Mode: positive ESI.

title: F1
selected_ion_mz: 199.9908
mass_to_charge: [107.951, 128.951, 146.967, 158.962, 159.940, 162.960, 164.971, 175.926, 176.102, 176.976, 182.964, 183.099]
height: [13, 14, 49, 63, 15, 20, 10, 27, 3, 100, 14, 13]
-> Reads as inorganic or metal-containing ion. (p = 0.80). Elutes at 237 s.

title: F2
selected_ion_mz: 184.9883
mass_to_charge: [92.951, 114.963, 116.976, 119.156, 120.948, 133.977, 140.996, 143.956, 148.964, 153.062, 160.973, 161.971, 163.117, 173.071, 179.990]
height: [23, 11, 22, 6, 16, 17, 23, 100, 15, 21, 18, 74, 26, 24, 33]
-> Reads as inorganic or metal-containing ion. A better scan would help confirm this. (p = 0.75). Elutes at 238 s.

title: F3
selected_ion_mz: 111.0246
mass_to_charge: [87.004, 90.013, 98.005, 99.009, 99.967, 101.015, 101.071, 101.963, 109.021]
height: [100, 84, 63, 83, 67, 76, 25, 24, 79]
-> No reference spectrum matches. Formula: undetermined. Elutes at 239 s.

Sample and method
Organism: Homo sapiens
Instrument: maXis
Study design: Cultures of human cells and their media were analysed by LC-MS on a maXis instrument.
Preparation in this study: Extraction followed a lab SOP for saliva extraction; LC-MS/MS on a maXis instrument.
Material: cell culture
Method: maXis
Study: Human cell cultures
Tags: cell cultures, media
